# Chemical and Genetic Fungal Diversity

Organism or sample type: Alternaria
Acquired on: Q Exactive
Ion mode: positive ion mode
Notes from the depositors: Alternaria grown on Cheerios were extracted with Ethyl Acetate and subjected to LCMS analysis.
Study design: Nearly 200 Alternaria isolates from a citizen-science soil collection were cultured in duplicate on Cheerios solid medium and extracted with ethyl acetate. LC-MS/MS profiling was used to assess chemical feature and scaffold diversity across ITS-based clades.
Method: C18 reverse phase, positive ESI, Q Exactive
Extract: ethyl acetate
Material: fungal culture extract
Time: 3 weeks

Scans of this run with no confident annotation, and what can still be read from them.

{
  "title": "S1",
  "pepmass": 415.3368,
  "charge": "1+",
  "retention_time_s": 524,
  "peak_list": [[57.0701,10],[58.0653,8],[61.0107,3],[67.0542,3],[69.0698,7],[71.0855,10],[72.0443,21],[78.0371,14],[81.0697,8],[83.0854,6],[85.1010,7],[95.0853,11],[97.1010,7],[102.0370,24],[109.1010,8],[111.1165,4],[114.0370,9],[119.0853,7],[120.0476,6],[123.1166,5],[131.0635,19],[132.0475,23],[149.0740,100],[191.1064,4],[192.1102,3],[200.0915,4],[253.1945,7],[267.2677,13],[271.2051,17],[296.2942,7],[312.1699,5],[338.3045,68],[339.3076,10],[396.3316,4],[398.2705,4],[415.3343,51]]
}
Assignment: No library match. No confident formula. Fragments with one fitting formula: 123.1166 C9H15+, 119.0853 C9H11+, 109.1010 C8H13+, 97.1010 C7H13+, 95.0853 C7H11+, 85.1010 C6H13+, 83.0854 C6H11+, 81.0697 C6H9+, 72.0443 C3H6NO+, 71.0855 C5H11+, 69.0698 C5H9+, 58.0653 C3H8N+, 57.0701 C4H9+.

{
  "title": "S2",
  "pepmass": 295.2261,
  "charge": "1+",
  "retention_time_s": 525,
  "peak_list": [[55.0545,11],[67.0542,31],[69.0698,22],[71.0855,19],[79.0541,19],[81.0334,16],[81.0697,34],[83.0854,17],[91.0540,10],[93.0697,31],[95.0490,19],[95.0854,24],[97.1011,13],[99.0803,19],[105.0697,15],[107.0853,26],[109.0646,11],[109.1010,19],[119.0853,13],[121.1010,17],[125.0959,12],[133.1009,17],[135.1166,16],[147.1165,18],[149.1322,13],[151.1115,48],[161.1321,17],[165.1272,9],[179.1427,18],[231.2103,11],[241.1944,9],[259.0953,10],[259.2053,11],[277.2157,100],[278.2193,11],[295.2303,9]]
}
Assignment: Tentatively the lipid FA 18:3;O (C18H30O3, [M+H]+). Estimated probability 0.56.
Peak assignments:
- 55.0545: C4H7+
- 67.0542: C5H7+
- 69.0698: C5H9+
- 71.0855: C5H11+
- 79.0541: C6H7+
- 81.0334: C5H5O+
- 81.0697: C6H9+
- 83.0854: C6H11+
- 91.0540: C7H7+
- 93.0697: C7H9+
- 95.0490: C6H7O+
- 95.0854: C7H11+
- 97.1011: C7H13+
- 99.0803: C6H11O+
- 105.0697: C8H9+
- 107.0853: C8H11+
- 109.0646: C7H9O+
- 109.1010: C8H13+
- 119.0853: C9H11+
- 125.0959: C8H13O+
- 133.1009: C10H13+
- 135.1166: C10H15+
- 147.1165: C11H15+
- 149.1322: C11H17+
- 151.1115: C10H15O+
- 161.1321: C12H17+
- 165.1272: C11H17O+
- 179.1427: C12H19O+
- 231.2103: C17H27+ (loss of CH2O2 + H2O)
- 241.1944: C18H25+ (loss of 3 H2O)
- 259.2053: C18H27O+ (loss of 2 H2O)
- 277.2157: C18H29O2+ (loss of H2O)

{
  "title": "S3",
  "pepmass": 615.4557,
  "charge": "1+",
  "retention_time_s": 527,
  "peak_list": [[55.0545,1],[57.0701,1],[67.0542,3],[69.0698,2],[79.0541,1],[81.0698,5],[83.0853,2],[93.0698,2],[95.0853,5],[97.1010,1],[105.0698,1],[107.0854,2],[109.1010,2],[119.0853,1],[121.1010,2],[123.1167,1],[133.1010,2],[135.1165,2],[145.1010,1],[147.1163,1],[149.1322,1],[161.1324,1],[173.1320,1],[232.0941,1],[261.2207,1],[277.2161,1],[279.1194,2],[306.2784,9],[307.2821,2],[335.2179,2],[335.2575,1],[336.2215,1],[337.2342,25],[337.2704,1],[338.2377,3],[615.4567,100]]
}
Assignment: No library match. No confident formula. Fragments with one fitting formula: 147.1163 C11H15+, 135.1165 C10H15+, 133.1010 C10H13+, 123.1167 C9H15+, 119.0853 C9H11+, 109.1010 C8H13+, 107.0854 C8H11+, 97.1010 C7H13+, 95.0853 C7H11+, 93.0698 C7H9+, 83.0853 C6H11+, 81.0698 C6H9+, 79.0541 C6H7+, 69.0698 C5H9+, 67.0542 C5H7+.

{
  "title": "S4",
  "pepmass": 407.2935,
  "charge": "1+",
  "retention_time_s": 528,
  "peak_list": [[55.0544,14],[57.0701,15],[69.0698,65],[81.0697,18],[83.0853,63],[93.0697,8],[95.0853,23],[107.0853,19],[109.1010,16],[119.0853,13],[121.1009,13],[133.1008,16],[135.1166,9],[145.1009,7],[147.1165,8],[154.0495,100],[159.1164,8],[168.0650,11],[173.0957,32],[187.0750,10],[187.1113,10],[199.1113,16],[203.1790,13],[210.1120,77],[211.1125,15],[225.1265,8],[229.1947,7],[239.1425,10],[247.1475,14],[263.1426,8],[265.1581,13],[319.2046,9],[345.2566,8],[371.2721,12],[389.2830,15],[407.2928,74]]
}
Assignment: Tentative composition C28H39O2+. This scan alone may not settle the call. Estimated probability 0.86.
Peak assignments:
- 55.0544: C4H7+
- 57.0701: C4H9+
- 69.0698: C5H9+
- 81.0697: C6H9+
- 83.0853: C6H11+
- 93.0697: C7H9+
- 95.0853: C7H11+
- 107.0853: C8H11+
- 109.1010: C8H13+
- 119.0853: C9H11+
- 133.1008: C10H13+
- 135.1166: C10H15+
- 145.1009: C11H13+
- 147.1165: C11H15+
- 159.1164: C12H15+
- 173.0957: C12H13O+
- 187.0750: C12H11O2+
- 187.1113: C13H15O+
- 199.1113: C14H15O+
- 203.1790: C15H23+
- 225.1265: C16H17O+
- 229.1947: C17H25+
- 239.1425: C17H19O+
- 247.1475: C19H19+
- 263.1426: C19H19O+
- 265.1581: C19H21O+
- 319.2046: C23H27O+ (loss of C5H12O)
- 345.2566: C26H33+ (loss of C2H6O2)
- 371.2721: C28H35+ (loss of 2 H2O)
- 389.2830: C28H37O+ (loss of H2O)
- 407.2928: C28H39O2+ precursor

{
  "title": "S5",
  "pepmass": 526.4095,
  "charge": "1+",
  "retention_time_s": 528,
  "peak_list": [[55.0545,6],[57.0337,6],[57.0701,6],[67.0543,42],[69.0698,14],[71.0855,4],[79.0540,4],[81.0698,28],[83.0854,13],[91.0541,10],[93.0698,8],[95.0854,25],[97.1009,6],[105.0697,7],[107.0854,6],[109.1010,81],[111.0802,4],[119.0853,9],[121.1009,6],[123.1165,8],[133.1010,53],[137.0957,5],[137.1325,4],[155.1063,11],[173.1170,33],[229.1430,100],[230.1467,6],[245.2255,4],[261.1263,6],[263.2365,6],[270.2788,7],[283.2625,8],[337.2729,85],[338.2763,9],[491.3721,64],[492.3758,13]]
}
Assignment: Likely formula C30H52O6 ([M+NH4]+, ion C30H56NO6+). Class: Glycerolipids. Estimated probability 0.98.
Peak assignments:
- 55.0545: C4H7+
- 57.0337: C3H5O+
- 57.0701: C4H9+
- 67.0543: C5H7+
- 69.0698: C5H9+
- 71.0855: C5H11+
- 79.0540: C6H7+
- 81.0698: C6H9+
- 83.0854: C6H11+
- 91.0541: C7H7+
- 93.0698: C7H9+
- 95.0854: C7H11+
- 97.1009: C7H13+
- 105.0697: C8H9+
- 107.0854: C8H11+
- 109.1010: C8H13+
- 111.0802: C7H11O+
- 119.0853: C9H11+
- 123.1165: C9H15+
- 133.1010: C10H13+
- 137.0957: C9H13O+
- 137.1325: C10H17+
- 155.1063: C9H15O2+
- 173.1170: C9H17O3+
- 229.1430: C12H21O4+
- 245.2255: C18H29+
- 263.2365: C18H31O+
- 270.2788: C17H36NO+
- 283.2625: C18H35O2+
- 337.2729: C21H37O3+
- 491.3721: C30H51O5+ (loss of H2O + NH3)

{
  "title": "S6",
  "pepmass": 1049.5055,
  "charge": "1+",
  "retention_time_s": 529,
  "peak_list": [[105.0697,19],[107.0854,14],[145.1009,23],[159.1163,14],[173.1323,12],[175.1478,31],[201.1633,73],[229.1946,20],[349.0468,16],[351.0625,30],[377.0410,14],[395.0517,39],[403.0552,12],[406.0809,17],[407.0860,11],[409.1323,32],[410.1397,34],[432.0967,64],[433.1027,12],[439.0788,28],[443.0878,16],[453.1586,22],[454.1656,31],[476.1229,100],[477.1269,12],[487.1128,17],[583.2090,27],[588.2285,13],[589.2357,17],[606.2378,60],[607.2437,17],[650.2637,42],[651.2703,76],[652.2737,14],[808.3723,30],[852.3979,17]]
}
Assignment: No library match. No confident formula. Fragments with one fitting formula: 173.1323 C13H17+, 159.1163 C12H15+, 145.1009 C11H13+, 107.0854 C8H11+, 105.0697 C8H9+.

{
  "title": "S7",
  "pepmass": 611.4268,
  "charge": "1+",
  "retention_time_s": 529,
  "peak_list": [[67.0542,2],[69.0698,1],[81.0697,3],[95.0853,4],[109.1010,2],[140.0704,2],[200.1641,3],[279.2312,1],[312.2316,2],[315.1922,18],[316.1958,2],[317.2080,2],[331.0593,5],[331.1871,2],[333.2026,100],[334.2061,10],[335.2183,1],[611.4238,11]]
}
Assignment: Tentative composition C36H60NaO6+. This scan alone may not settle the call. Estimated probability 0.80.
Peak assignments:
- 315.1922: C18H28NaO3+
- 333.2026: C18H30NaO4+
- 611.4238: C36H60NaO6+ precursor

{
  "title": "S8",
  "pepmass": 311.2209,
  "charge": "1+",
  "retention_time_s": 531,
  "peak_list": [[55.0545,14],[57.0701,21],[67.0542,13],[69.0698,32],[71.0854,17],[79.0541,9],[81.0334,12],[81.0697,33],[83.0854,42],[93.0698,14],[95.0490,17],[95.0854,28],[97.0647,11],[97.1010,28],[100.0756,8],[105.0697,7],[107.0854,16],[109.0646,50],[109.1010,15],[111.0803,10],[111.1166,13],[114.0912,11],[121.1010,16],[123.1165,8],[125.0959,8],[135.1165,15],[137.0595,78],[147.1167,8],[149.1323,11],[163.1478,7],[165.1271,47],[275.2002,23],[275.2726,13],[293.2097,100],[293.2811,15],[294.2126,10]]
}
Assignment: Likely formula C18H30O4 ([M+H]+, ion C18H31O4+). Estimated probability 0.83.
Peak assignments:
- 55.0545: C4H7+
- 57.0701: C4H9+
- 67.0542: C5H7+
- 69.0698: C5H9+
- 71.0854: C5H11+
- 79.0541: C6H7+
- 81.0334: C5H5O+
- 81.0697: C6H9+
- 83.0854: C6H11+
- 93.0698: C7H9+
- 95.0490: C6H7O+
- 95.0854: C7H11+
- 97.0647: C6H9O+
- 97.1010: C7H13+
- 105.0697: C8H9+
- 107.0854: C8H11+
- 109.0646: C7H9O+
- 109.1010: C8H13+
- 111.0803: C7H11O+
- 111.1166: C8H15+
- 123.1165: C9H15+
- 125.0959: C8H13O+
- 135.1165: C10H15+
- 137.0595: C8H9O2+
- 147.1167: C11H15+
- 149.1323: C11H17+
- 163.1478: C12H19+
- 165.1271: C11H17O+
- 275.2002: C18H27O2+ (loss of 2 H2O)
- 293.2097: C18H29O3+ (loss of H2O)

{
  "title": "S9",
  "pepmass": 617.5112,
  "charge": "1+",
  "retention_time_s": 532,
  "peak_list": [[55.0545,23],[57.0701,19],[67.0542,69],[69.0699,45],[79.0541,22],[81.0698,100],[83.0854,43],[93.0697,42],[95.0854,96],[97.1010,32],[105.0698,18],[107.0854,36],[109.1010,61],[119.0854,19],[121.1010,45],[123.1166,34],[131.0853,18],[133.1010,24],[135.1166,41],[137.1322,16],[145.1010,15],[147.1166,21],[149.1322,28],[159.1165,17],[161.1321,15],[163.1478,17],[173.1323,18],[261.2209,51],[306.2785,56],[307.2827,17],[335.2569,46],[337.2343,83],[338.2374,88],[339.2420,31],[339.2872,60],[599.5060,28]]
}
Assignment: Tentative composition C39H69O5+. Estimated probability 0.70.
Peak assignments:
- 55.0545: C4H7+
- 57.0701: C4H9+
- 67.0542: C5H7+
- 69.0699: C5H9+
- 79.0541: C6H7+
- 81.0698: C6H9+
- 83.0854: C6H11+
- 93.0697: C7H9+
- 95.0854: C7H11+
- 97.1010: C7H13+
- 105.0698: C8H9+
- 107.0854: C8H11+
- 109.1010: C8H13+
- 119.0854: C9H11+
- 123.1166: C9H15+
- 131.0853: C10H11+
- 133.1010: C10H13+
- 135.1166: C10H15+
- 137.1322: C10H17+
- 145.1010: C11H13+
- 147.1166: C11H15+
- 149.1322: C11H17+
- 159.1165: C12H15+
- 161.1321: C12H17+
- 163.1478: C12H19+
- 173.1323: C13H17+
- 261.2209: C18H29O+
- 335.2569: C21H35O3+

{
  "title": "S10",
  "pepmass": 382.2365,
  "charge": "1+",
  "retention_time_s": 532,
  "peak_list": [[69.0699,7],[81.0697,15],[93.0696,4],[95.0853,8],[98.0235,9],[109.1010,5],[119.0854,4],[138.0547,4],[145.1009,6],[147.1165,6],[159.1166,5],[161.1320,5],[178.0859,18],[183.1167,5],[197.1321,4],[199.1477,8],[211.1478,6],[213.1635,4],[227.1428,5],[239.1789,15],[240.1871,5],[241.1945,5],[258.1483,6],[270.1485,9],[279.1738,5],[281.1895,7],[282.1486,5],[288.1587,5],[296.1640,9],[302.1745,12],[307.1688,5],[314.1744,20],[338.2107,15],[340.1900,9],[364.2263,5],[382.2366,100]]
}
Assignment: Tentatively Altersetin, CC=CC=CC1C=CC2CC(C)CCC2C1(C)C(O)=C1C(=O)NC(C(C)O)C1=O or a related isomer (C24H33NO4, [M+H-H2O]+). Estimated probability 0.51.
Ranked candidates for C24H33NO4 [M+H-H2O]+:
- 0.13 Altersetin, CC=CC=CC1C=CC2CC(C)CCC2C1(C)C(O)=C1C(=O)NC(C(C)O)C1=O
- 0.87 other
Peak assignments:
- 69.0699: C5H9+
- 81.0697: C6H9+
- 93.0696: C7H9+
- 95.0853: C7H11+
- 98.0235: C4H4NO2+
- 109.1010: C8H13+
- 119.0854: C9H11+
- 138.0547: C7H8NO2+
- 145.1009: C11H13+
- 147.1165: C11H15+
- 159.1166: C12H15+
- 161.1320: C12H17+
- 178.0859: C10H12NO2+
- 183.1167: C14H15+
- 197.1321: C15H17+
- 199.1477: C15H19+
- 211.1478: C16H19+
- 213.1635: C16H21+
- 227.1428: C16H19O+
- 239.1789: C18H23+
- 240.1871: C18H24+•
- 241.1945: C18H25+
- 258.1483: C16H20NO2+
- 270.1485: C17H20NO2+
- 279.1738: C20H23O+
- 281.1895: C20H25O+
- 282.1486: C18H20NO2+
- 288.1587: C17H22NO3+ (loss of C7H10)
- 296.1640: C19H22NO2+ (loss of C5H10O)
- 302.1745: C18H24NO3+ (loss of C6H8)
- 307.1688: C21H23O2+ (loss of C3H9NO)
- 314.1744: C19H24NO3+ (loss of C5H8)
- 338.2107: C22H28NO2+ (loss of C2H4O)
- 340.1900: C21H26NO3+ (loss of C3H6)
- 364.2263: C24H30NO2+ (loss of H2O)
- 382.2366: C24H32NO3+ precursor

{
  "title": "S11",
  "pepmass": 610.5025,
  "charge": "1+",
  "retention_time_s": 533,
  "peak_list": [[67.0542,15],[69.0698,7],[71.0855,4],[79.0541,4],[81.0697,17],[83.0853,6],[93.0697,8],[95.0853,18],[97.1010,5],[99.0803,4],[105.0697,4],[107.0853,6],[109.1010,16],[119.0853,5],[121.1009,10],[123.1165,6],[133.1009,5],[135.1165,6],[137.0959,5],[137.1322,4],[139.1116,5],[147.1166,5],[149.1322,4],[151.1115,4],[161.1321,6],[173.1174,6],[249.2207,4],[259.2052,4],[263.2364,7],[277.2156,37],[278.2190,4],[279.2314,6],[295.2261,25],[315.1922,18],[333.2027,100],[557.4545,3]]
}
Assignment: Composition C36H68NO6+; not identified further. This ion alone may not settle the call. Estimated probability 0.96.
Peak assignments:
- 67.0542: C5H7+
- 69.0698: C5H9+
- 71.0855: C5H11+
- 81.0697: C6H9+
- 83.0853: C6H11+
- 93.0697: C7H9+
- 95.0853: C7H11+
- 97.1010: C7H13+
- 99.0803: C6H11O+
- 107.0853: C8H11+
- 109.1010: C8H13+
- 119.0853: C9H11+
- 123.1165: C9H15+
- 133.1009: C10H13+
- 135.1165: C10H15+
- 137.0959: C9H13O+
- 139.1116: C9H15O+
- 147.1166: C11H15+
- 149.1322: C11H17+
- 161.1321: C12H17+
- 173.1174: C9H17O3+
- 249.2207: C17H29O+
- 263.2364: C18H31O+
- 277.2156: C18H29O2+
- 279.2314: C18H31O2+
- 295.2261: C18H31O3+

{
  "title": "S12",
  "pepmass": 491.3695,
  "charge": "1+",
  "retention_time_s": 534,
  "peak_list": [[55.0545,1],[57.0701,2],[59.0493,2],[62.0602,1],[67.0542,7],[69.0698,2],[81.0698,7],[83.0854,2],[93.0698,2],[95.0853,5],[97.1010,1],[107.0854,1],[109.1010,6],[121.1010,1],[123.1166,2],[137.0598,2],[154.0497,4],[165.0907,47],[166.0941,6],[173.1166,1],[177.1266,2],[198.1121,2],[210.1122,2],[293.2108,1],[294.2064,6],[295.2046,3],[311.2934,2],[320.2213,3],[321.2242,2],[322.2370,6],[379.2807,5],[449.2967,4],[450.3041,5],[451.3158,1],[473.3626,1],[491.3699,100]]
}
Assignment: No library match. No confident formula. Fragments with one fitting formula: 165.0907 C10H13O2+, 154.0497 C7H8NO3+, 109.1010 C8H13+, 95.0853 C7H11+, 83.0854 C6H11+, 81.0698 C6H9+, 69.0698 C5H9+, 67.0542 C5H7+.

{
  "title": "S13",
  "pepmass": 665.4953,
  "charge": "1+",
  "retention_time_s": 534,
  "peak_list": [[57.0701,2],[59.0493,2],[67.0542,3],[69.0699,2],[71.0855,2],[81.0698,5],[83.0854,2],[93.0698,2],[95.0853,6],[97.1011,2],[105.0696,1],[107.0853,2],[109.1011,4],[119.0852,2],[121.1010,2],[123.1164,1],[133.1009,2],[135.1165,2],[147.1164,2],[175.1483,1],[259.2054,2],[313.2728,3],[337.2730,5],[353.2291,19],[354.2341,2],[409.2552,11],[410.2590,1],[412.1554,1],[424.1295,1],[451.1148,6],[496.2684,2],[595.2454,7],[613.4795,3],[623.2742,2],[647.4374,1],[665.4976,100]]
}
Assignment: Tentative composition C37H70NaO8+.
Peak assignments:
- 57.0701: C4H9+
- 59.0493: C3H7O+
- 67.0542: C5H7+
- 69.0699: C5H9+
- 71.0855: C5H11+
- 81.0698: C6H9+
- 83.0854: C6H11+
- 93.0698: C7H9+
- 95.0853: C7H11+
- 97.1011: C7H13+
- 105.0696: C8H9+
- 107.0853: C8H11+
- 109.1011: C8H13+
- 119.0852: C9H11+
- 123.1164: C9H15+
- 133.1009: C10H13+
- 135.1165: C10H15+
- 147.1164: C11H15+
- 175.1483: C13H19+
- 259.2054: C18H27O+
- 313.2728: C19H37O3+
- 337.2730: C21H37O3+
- 353.2291: C18H34NaO5+
- 409.2552: C21H38NaO6+
- 665.4976: C37H70NaO8+ precursor

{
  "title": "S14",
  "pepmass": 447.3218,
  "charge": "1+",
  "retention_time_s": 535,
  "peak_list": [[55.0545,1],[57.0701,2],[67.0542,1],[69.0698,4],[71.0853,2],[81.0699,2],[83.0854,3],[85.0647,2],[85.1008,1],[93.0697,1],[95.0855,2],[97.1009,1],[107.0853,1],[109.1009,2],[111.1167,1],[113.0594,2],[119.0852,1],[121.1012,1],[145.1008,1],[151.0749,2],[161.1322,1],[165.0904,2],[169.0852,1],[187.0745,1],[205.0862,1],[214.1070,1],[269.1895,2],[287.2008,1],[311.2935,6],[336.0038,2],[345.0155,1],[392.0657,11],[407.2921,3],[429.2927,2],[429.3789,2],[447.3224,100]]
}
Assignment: Tentative composition C29H44NaO2+. This ion alone may not settle the call. Estimated probability 0.76.
Peak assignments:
- 55.0545: C4H7+
- 57.0701: C4H9+
- 67.0542: C5H7+
- 69.0698: C5H9+
- 71.0853: C5H11+
- 81.0699: C6H9+
- 83.0854: C6H11+
- 85.0647: C5H9O+
- 85.1008: C6H13+
- 93.0697: C7H9+
- 95.0855: C7H11+
- 97.1009: C7H13+
- 107.0853: C8H11+
- 109.1009: C8H13+
- 111.1167: C8H15+
- 113.0594: C6H9O2+
- 119.0852: C9H11+
- 145.1008: C11H13+
- 151.0749: C9H11O2+
- 161.1322: C12H17+
- 165.0904: C10H13O2+
- 187.0745: C12H11O2+
- 269.1895: C19H25O+
- 287.2008: C19H27O2+
- 311.2935: C20H39O2+
- 407.2921: C26H40NaO2+ (loss of C3H4)
- 447.3224: C29H44NaO2+ precursor

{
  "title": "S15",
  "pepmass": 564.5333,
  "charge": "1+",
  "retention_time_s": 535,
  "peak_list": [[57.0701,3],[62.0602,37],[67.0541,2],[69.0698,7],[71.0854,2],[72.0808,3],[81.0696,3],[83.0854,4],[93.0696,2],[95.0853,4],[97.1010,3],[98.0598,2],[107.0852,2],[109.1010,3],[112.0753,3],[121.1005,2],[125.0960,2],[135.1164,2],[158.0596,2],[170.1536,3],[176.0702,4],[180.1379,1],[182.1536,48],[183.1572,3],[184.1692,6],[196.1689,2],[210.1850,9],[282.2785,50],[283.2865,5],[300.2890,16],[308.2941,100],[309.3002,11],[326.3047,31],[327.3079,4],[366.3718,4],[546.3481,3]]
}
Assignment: Likely formula C36H69NO3 ([M+H]+, ion C36H70NO3+). Class: Fatty Acyls. Estimated probability 0.89.
Ranked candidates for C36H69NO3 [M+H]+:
- 0.19 N-hexadecanoyl-N-(2-hydroxyethyl)octadec-9-enamide, CCCCCCCCC=CCCCCCCCC(=O)N(CCO)C(=O)CCCCCCCCCCCCCCC
- 0.10 CCCCCCCCC=CCCCCCCCC(=O)NCCOC(=O)CCCCCCCCCCCCCCC (in silico)
- 0.07 CCCCCCCCC=CCCCCCCCC(=O)OCCNC(=O)CCCCCCCCCCCCCCC (in silico)
- 0.64 other
Peak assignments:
- 62.0602: C2H8NO+
- 69.0698: C5H9+
- 95.0853: C7H11+
- 182.1536: C11H20NO+
- 184.1692: C11H22NO+
- 210.1850: C13H24NO+
- 282.2785: C18H36NO+
- 300.2890: C18H38NO2+
- 308.2941: C20H38NO+
- 326.3047: C20H40NO2+
- 366.3718: C24H48NO+

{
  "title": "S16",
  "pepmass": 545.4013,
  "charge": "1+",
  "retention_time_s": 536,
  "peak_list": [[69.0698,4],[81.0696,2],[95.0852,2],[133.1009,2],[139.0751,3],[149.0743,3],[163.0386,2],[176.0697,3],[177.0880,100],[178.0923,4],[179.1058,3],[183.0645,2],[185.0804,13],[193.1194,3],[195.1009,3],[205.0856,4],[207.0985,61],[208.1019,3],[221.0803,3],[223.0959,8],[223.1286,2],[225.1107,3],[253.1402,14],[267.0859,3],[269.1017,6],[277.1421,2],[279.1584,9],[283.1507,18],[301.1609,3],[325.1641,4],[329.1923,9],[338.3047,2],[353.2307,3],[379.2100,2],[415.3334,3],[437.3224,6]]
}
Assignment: Tentative composition C28H58NaO8+. This ion alone may not settle the call. Estimated probability 0.56.
Peak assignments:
- 185.0804: C9H13O4+
- 329.1923: C15H30NaO6+
